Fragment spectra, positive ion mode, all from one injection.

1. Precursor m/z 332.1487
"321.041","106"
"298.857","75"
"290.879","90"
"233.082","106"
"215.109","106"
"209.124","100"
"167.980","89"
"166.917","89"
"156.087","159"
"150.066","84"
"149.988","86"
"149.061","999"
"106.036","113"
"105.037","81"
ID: Tentative composition C18H22NO5+. tR 88 s.
Annotated peaks: m/z 233.082 C13H13O4+ (loss of C5H9NO) | m/z 149.061 C9H9O2+ (loss of C9H13NO3)

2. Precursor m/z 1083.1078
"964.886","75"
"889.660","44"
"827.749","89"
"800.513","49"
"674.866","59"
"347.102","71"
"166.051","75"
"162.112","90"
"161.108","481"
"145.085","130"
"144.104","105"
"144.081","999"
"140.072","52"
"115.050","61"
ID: Small ions: 144.081 C10H10N+, 140.072 C7H10NO2+. Formula: undetermined. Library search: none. tR 105 s.

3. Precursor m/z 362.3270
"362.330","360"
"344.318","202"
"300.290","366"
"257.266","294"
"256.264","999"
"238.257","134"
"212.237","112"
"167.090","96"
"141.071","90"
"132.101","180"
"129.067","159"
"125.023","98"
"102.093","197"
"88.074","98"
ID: Tentative composition C20H44NO4+. tR 302 s.
Annotated peaks: m/z 362.330 C20H44NO4+ precursor | m/z 344.318 C20H42NO3+ (loss of H2O) | m/z 300.290 C18H38NO2+ (loss of C2H6O2) | m/z 256.264 C16H34NO+ (loss of C4H10O3) | m/z 212.237 C14H30N+ (loss of C6H14O4) | m/z 132.101 C6H14NO2+ | m/z 102.093 C5H12NO+

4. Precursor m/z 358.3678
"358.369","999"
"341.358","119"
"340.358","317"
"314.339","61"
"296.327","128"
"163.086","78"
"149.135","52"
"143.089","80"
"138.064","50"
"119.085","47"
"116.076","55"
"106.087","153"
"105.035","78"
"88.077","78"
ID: The ion is C22H48NO2+. tR 389 s.

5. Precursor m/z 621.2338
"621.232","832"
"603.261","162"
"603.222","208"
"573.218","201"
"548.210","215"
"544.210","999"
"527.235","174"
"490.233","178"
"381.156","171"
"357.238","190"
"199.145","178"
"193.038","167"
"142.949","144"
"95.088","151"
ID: Tentative composition C35H33N4O7+. tR 438 s.

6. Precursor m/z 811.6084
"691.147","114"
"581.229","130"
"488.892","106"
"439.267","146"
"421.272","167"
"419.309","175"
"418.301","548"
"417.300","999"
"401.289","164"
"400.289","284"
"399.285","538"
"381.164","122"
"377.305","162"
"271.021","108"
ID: The ion is C48H84NaO8+. A better scan would help confirm this. tR 453 s.
Annotated peaks: m/z 399.285 C24H40NaO3+

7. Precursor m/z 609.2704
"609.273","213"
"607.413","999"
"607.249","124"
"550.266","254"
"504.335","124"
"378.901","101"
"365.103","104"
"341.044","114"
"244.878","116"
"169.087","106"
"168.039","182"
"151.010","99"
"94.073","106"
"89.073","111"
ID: Small ions: 168.039 C6H6N3O3+. Formula: undetermined. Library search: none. tR 493 s.

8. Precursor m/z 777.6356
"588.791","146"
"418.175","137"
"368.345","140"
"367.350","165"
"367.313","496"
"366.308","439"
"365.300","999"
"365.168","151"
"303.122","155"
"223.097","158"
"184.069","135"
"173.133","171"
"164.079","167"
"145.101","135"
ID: Small ions: 173.133 C13H17+, 145.101 C11H13+. Formula: undetermined. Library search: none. tR 529 s.

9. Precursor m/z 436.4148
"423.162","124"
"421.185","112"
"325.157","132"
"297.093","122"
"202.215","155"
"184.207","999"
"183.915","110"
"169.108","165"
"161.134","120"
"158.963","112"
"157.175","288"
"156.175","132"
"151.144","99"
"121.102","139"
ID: Tentative composition C28H54NO2+. tR 535 s.
Annotated peaks: m/z 184.207 C12H26N+ | m/z 161.134 C12H17+ | m/z 156.175 C10H22N+ | m/z 121.102 C9H13+

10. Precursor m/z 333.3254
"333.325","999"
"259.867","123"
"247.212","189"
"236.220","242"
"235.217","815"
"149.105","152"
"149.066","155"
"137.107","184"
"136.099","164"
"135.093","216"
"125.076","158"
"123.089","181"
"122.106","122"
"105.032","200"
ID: Tentative composition C22H41N2+. tR 581 s.

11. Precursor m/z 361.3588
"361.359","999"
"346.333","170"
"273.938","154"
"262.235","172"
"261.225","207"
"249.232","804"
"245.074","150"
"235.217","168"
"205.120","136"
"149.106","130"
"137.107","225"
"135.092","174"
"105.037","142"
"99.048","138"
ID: Tentative formulas, best first: C24H45N2+ (score 0.14, explains 36%). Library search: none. tR 627 s.

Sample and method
Organism: Porites
Mass spectrometer: maXis
Study design: Coral (Porites) samples were collected to allow 3D visualization of the coral metabolome.
Material: coral tissue
Project: 3D Coral Metabolomics
Keywords: coral
